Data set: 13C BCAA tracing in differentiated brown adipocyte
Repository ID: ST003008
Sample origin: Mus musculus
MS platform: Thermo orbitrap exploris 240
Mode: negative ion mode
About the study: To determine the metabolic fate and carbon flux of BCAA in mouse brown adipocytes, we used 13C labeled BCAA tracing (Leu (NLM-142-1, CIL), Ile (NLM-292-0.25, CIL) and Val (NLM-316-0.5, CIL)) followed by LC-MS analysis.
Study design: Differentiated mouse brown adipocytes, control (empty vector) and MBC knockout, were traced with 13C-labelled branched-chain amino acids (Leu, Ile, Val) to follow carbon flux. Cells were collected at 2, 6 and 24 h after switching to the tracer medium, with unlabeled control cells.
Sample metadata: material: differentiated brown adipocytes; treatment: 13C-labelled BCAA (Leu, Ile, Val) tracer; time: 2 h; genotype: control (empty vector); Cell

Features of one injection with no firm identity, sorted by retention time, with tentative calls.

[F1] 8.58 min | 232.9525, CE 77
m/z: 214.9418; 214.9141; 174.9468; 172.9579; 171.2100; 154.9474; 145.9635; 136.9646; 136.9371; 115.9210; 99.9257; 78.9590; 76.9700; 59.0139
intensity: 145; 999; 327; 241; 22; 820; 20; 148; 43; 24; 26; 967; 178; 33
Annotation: Reads as inorganic or metal-containing ion. The spectrum may be mixed.

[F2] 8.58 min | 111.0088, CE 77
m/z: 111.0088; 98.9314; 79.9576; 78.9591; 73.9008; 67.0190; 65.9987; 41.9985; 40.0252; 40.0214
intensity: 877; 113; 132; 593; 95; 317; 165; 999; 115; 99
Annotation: Precursor loses CO2 to 67.0190. Low-mass fragments fit 67.0190 C4H3O-. Formula: undetermined. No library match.

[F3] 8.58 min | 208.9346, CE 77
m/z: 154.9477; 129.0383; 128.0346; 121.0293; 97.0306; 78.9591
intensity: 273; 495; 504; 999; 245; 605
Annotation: Reads as inorganic or metal-containing ion. A better scan would help confirm this.

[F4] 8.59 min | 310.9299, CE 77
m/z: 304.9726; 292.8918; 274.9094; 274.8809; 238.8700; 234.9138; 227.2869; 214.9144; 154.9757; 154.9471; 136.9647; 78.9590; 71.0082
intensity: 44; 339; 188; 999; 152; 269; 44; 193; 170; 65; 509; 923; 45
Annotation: Reads as inorganic or metal-containing ion.

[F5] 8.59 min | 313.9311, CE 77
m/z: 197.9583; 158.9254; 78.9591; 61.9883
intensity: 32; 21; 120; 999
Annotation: Reads as inorganic or metal-containing ion. A better scan would help confirm this.

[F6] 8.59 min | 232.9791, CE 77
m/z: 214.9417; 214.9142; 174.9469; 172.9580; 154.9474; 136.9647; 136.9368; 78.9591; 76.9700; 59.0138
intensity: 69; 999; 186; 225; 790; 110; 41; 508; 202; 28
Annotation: Reads as inorganic or metal-containing ion. The spectrum may be mixed.

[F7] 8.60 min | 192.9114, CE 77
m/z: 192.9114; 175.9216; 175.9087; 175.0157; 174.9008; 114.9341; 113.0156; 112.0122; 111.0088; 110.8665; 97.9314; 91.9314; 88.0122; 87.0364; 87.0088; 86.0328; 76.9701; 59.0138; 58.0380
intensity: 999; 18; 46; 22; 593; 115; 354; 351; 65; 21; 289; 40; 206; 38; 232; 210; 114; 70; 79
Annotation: Reads as inorganic or metal-containing ion. The spectrum may be mixed.

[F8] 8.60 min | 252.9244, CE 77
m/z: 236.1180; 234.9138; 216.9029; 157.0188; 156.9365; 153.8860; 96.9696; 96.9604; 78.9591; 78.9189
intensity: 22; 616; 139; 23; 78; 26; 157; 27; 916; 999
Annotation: Reads as inorganic or metal-containing ion. The spectrum may be mixed.

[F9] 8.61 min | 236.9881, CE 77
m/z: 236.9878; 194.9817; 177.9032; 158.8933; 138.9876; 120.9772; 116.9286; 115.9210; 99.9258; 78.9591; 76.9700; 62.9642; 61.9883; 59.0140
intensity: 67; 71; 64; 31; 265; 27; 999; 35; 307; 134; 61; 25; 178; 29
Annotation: Reads as inorganic or metal-containing ion. The spectrum may be mixed.

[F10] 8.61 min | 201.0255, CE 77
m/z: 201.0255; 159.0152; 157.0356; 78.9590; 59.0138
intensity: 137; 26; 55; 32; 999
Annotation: Tentative formulas, best first: C5H13O4S2- 0.11. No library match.

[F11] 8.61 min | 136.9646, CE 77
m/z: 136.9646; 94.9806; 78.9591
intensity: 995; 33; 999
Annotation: Tentative composition C2H2O5P-.
Fragment ions: 136.9646 precursor; 78.9591 O3P- (loss of C2H2O2)
Possible structures for C2H3O5P [M-H]- (probability): O=C1COP(=O)(O)O1 (in silico): 0.11; something else: 0.89

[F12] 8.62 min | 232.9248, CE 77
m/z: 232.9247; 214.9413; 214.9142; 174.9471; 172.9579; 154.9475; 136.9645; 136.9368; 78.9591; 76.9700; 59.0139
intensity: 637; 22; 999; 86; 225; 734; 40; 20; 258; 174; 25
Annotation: Reads as inorganic or metal-containing ion. The spectrum may be mixed.

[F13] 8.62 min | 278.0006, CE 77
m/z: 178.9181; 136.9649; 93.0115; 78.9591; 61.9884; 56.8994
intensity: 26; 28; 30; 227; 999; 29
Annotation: Tentative formulas, best first: C7H9N3O5PS- 0.68. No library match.

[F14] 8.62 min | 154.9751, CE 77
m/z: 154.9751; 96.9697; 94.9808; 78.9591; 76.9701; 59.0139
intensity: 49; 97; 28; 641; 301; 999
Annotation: Tentatively 2-Phosphoglycolic Acid, O=C(O)COP(=O)(O)O (C2H5O6P, [M-H]-). The spectrum may be mixed.
Fragment ions: 154.9751 precursor; 96.9697 H2O4P- (loss of C2H2O2); 78.9591 O3P- (loss of C2H4O3); 59.0139 C2H3O2- (loss of HO4P)
Possible structures for C2H5O6P [M-H]- (probability): 2-Phosphoglycolic Acid, O=C(O)COP(=O)(O)O: 0.69; something else: 0.31

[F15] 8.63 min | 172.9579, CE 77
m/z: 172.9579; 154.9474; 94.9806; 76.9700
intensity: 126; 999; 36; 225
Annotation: Reads as inorganic or metal-containing ion.

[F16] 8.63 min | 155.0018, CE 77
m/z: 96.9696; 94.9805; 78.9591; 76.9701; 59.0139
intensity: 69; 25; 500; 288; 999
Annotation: Reads as inorganic or metal-containing ion.

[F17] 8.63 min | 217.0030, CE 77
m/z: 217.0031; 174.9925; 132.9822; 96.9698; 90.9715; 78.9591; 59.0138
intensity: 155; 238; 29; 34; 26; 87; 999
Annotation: Precursor loses C2H2O to 174.9925. Low-mass fragments fit 59.0138 C2H3O2-. Tentative formulas, best first: C4H11O6P2- 0.24. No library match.

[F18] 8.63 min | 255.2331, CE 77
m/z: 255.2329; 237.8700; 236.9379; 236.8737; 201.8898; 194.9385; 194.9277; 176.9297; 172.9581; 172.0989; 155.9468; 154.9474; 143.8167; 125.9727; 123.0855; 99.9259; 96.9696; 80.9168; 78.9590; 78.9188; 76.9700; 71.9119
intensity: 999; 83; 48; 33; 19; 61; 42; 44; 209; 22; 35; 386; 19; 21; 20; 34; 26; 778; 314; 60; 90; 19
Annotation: Composition C16H31O2-; not identified further. Some main peaks are unassigned, so the spectrum may be mixed. The spectrum may be mixed.

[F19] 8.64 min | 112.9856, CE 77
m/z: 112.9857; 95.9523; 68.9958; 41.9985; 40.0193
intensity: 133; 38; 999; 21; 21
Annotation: Likely Trifluoroacetic acid, O=C(O)C(F)(F)F (C2HF3O2, [M-H]-). Class: Carboxylic acids and derivatives.
Fragment ions: 112.9857 precursor; 68.9958 CF3- (loss of CO2)
Possible structures for C2HF3O2 [M-H]- (probability): Trifluoroacetic acid, O=C(O)C(F)(F)F: 0.81; something else: 0.19

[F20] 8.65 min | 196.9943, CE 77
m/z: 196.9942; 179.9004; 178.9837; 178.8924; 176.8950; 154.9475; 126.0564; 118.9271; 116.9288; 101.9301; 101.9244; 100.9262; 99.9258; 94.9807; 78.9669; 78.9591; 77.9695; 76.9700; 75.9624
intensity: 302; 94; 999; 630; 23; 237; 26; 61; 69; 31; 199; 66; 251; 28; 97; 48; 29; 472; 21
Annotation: Reads as inorganic or metal-containing ion. The spectrum may be mixed.

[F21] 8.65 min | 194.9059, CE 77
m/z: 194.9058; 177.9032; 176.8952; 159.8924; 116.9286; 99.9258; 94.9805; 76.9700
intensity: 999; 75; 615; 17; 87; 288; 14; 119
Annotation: Reads as inorganic or metal-containing ion.

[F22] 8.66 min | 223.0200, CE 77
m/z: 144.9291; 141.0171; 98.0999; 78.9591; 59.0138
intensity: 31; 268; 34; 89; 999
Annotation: Likely salt cluster ion: C6H9O6Na2-.
